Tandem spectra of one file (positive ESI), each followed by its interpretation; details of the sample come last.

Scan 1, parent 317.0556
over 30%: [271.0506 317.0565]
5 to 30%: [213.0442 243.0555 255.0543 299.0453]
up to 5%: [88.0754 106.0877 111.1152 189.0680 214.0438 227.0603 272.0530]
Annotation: Losses from the precursor: H2O to 299.0453, CH2O2 to 271.0506. Small ions: 88.0754 C4H10NO+. Ranked ion formulas (unconfirmed): C10H13N4O6S+ (67% of fragment height). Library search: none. Retention 1953 s.

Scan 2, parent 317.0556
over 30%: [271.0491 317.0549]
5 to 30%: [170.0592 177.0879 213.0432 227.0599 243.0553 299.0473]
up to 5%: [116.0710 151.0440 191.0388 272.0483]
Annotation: Losses from the precursor: CH2O2 to 271.0491, C2H2O3 to 243.0553. Ranked ion formulas (unconfirmed): C10H13N4O6S+ (72% of fragment height). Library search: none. Retention 1994 s.

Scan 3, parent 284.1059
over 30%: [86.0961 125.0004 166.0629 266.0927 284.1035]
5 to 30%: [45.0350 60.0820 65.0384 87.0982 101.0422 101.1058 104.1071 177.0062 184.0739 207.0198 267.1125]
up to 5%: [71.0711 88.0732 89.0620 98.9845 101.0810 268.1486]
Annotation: Small ions: 104.1071 C5H14NO+, 86.0961 C5H12N+, 65.0384 C5H5+, 60.0820 C3H10N+. No confident formula. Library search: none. Retention 2022 s.

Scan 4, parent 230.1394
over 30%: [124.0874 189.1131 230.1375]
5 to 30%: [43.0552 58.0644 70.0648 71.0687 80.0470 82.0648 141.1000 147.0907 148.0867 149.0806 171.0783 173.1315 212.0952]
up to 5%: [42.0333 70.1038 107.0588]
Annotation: Small ions: 82.0648 C5H8N+, 70.0648 C4H8N+, 58.0644 C3H8N+, 43.0552 C3H7+, 42.0333 C2H4N+. Ranked ion formulas (unconfirmed): C11H20NO4+ (51% of fragment height). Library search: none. Retention 1958 s.

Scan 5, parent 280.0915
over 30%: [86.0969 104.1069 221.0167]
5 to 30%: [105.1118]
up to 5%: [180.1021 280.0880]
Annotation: Best ion formula, uncertain: C8H20NNaO6P+. This ion alone may not settle the call. Estimated probability 0.84. Retention 1991 s.
Annotated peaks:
  104.1069 = C5H14NO+
  86.0969 = C5H12N+

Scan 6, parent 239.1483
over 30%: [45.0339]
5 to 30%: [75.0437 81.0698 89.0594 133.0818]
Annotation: Likely pentaethylene glycol, OCCOCCOCCOCCOCCO or a close isomer (C10H22O6, [M+H]+). Estimated probability 0.79. Retention 1945 s.
Structure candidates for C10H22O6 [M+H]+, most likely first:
  pentaethylene glycol, OCCOCCOCCOCCOCCO (38%)
  none of these (62%)
Annotated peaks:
  89.0594 = C4H9O2+
  81.0698 = C6H9+
  75.0437 = C3H7O2+
  45.0339 = C2H5O+

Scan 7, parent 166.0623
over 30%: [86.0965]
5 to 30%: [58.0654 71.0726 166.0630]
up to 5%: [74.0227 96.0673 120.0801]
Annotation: Losses from the precursor: HPO3 to 86.0965. Ranked ion formulas (unconfirmed): C5H13NO3P+ (70% of fragment height). Assuming C5H13NO3P+: fragment formulas: 86.0965 C5H12N+, 58.0654 C3H8N+. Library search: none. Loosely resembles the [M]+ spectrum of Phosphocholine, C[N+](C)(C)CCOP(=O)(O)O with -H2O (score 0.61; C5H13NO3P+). Retention 2007 s.

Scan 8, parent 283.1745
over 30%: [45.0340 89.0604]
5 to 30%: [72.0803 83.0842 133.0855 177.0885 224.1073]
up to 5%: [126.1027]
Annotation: [M+H]+ of C12H26O7; best candidate, uncertain: Hexaethylene glycol, OCCOCCOCCOCCOCCOCCO. Estimated probability 0.69. Retention 1959 s.
Structure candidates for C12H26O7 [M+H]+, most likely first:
  Hexaethylene glycol, OCCOCCOCCOCCOCCOCCO (69%)
  none of these (31%)
Annotated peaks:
  133.0855 = C6H13O3+
  89.0604 = C4H9O2+
  45.0340 = C2H5O+

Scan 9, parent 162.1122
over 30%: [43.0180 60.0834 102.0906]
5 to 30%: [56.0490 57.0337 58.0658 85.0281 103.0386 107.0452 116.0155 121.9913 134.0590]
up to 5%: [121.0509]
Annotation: The ion is C7H16NO3+. Estimated probability 0.99. Retention 1964 s.
Annotated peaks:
  103.0386 = C4H7O3+ (loss of C3H9N)
  102.0906 = C5H12NO+ (loss of C2H4O2)
  85.0281 = C4H5O2+ (loss of C3H11NO)
  58.0658 = C3H8N+
  57.0337 = C3H5O+
  56.0490 = C3H6N+
  43.0180 = C2H3O+

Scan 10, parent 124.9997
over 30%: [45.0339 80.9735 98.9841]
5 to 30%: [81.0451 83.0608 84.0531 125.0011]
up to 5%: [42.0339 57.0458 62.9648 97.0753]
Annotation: Likely formula C2H5O4P ([M+H]+, ion C2H6O4P+). Estimated probability 0.74. Retention 2002 s.
Structure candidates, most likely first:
  O=P1(O)OCCO1 as [M+H]+ (39%)
  2-Hydroxyethyl phosphate, O=P(O)(O)OCCO as [M+H-H2O]+ (8%)
  none of these (53%)
Annotated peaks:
  125.0011 = C2H6O4P+ (precursor)
  98.9841 = H4O4P+ (loss of C2H2)
  80.9735 = H2O3P+ (loss of C2H4O)
  45.0339 = C2H5O+ (loss of HPO3)

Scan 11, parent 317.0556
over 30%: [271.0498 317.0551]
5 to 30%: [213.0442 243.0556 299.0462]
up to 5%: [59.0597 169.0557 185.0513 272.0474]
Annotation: Losses from the precursor: H2O to 299.0462, CH2O2 to 271.0498, C2H2O3 to 243.0556. Ranked ion formulas (unconfirmed): C13H14N2NaO4S+ (83% of fragment height). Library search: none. Retention 2034 s.

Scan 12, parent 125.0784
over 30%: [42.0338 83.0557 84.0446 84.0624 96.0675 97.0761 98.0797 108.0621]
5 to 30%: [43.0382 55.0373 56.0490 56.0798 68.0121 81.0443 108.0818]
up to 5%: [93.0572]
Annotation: Small ions: 56.0490 C3H6N+, 42.0338 C2H4N+. No confident formula. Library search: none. Retention 1963 s.

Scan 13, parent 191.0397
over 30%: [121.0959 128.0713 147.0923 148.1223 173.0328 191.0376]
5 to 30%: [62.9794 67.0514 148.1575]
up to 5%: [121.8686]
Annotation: No confident formula. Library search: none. Retention 1930 s.

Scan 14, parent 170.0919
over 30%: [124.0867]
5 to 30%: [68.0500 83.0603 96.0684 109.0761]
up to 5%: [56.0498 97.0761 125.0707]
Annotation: [M+H]+ of C7H11N3O2, probably 1-Methyl-L-histidine, Cn1cnc(CC(N)C(=O)O)c1. Estimated probability 0.88. Retention 1939 s.
Structure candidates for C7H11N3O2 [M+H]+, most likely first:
  1-Methyl-L-histidine, Cn1cnc(CC(N)C(=O)O)c1 (88%)
  none of these (12%)
Annotated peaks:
  124.0867 = C6H10N3+ (loss of CH2O2)
  109.0761 = C6H9N2+ (loss of CH3NO2)
  97.0761 = C5H9N2+ (loss of C2H3NO2)
  83.0603 = C4H7N2+ (loss of C3H5NO2)
  68.0500 = C4H6N+
  56.0498 = C3H6N+

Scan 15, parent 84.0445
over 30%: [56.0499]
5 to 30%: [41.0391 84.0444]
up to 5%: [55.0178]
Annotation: Likely formula C4H5NO ([M+H]+, ion C4H6NO+). Estimated probability 0.78. Retention 1947 s.
Structure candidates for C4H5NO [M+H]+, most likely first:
  1H-pyrrol-2-ol, Oc1ccc[nH]1 (6%)
  3-methylideneazetidin-2-one, C=C1CNC1=O (5%)
  allyl isocyanate, C=CCN=C=O (4%)
  none of these (85%)
Annotated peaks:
  84.0444 = C4H6NO+ (precursor)
  56.0499 = C3H6N+ (loss of CO)
  41.0391 = C3H5+ (loss of HNCO)

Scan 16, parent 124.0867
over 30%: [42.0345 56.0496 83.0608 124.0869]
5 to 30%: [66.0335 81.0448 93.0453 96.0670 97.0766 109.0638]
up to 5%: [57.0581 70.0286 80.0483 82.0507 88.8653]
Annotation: The ion is C6H10N3+. This scan alone may not settle the call. Estimated probability 0.98. Retention 1981 s.
Annotated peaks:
  124.0869 = C6H10N3+ (precursor)
  109.0638 = C5H7N3+•
  97.0766 = C5H9N2+ (loss of HCN)
  93.0453 = C5H5N2+ (loss of CH5N)
  83.0608 = C4H7N2+ (loss of C2H3N)
  81.0448 = C4H5N2+ (loss of C2H5N)
  66.0335 = C4H4N+ (loss of C2H6N2)
  56.0496 = C3H6N+ (loss of C3H4N2)
  42.0345 = C2H4N+ (loss of C4H6N2)

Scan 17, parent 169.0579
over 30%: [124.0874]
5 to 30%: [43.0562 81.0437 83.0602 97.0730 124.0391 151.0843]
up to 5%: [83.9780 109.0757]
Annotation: Best ion formula, uncertain: C5H10N2NaO3+. This ion alone may not settle the call. Much of the strong signal is not assigned to this ion. Retention 1935 s.

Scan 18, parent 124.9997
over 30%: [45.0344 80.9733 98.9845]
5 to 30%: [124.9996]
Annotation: Likely formula C2H5O4P ([M+H]+, ion C2H6O4P+). Estimated probability 0.74. Retention 2034 s.
Structure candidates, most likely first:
  O=P1(O)OCCO1 as [M+H]+ (39%)
  2-Hydroxyethyl phosphate, O=P(O)(O)OCCO as [M+H-H2O]+ (8%)
  none of these (53%)
Annotated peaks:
  124.9996 = C2H6O4P+ (precursor)
  98.9845 = H4O4P+ (loss of C2H2)
  80.9733 = H2O3P+ (loss of C2H4O)
  45.0344 = C2H5O+ (loss of HPO3)

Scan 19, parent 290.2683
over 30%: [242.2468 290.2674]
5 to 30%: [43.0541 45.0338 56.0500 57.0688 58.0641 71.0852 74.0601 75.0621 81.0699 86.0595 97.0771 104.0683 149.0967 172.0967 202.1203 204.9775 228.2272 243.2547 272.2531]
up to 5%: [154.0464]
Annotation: Likely formula C16H35NO3 ([M+H]+, ion C16H36NO3+). Estimated probability 0.83. Retention 1943 s.
Annotated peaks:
  290.2674 = C16H36NO3+ (precursor)
  242.2468 = C15H32NO+ (loss of CH4O2)
  86.0595 = C4H8NO+
  81.0699 = C6H9+
  74.0601 = C3H8NO+
  71.0852 = C5H11+
  58.0641 = C3H8N+
  57.0688 = C4H9+
  56.0500 = C3H6N+
  45.0338 = C2H5O+
  43.0541 = C3H7+

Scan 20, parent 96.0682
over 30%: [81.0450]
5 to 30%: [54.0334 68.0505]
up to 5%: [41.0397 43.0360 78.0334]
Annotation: Small ions: 81.0450 C4H5N2+, 68.0505 C4H6N+, 54.0334 C3H4N+. No confident formula. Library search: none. Retention 1924 s.

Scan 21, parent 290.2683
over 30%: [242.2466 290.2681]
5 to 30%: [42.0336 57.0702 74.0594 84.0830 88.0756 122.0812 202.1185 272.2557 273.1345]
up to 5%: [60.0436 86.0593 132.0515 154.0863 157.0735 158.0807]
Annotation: Tentatively N,N-bis(2-hydroxyethyl)dodecan-1-amine oxide, CCCCCCCCCCCC[N+]([O-])(CCO)CCO or a related isomer (C16H35NO3, [M+H]+). Likely class: Organonitrogen compounds. Estimated probability 0.65. Retention 2024 s.
Structure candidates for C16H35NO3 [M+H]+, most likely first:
  N,N-bis(2-hydroxyethyl)dodecan-1-amine oxide, CCCCCCCCCCCC[N+]([O-])(CCO)CCO (65%)
  none of these (35%)
Annotated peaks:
  290.2681 = C16H36NO3+ (precursor)
  242.2466 = C15H32NO+ (loss of CH4O2)
  122.0812 = C4H12NO3+
  88.0756 = C4H10NO+
  86.0593 = C4H8NO+
  74.0594 = C3H8NO+
  57.0702 = C4H9+
  42.0336 = C2H4N+

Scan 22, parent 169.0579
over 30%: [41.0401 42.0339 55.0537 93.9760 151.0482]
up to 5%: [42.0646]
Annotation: Best ion formula, uncertain: C5H10N2NaO3+. This ion alone may not settle the call. Estimated probability 0.61. Retention 2005 s.
Annotated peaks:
  151.0482 = C5H8N2NaO2+ (loss of H2O)
  55.0537 = C4H7+
  42.0339 = C2H4N+

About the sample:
Species: Homo sapiens
MS platform: 6545 Q-TOF LC/MS
Study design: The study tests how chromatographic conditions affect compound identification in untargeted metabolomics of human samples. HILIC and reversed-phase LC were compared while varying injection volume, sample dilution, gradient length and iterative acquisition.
Sample metadata: dose: 20 uL injection
Data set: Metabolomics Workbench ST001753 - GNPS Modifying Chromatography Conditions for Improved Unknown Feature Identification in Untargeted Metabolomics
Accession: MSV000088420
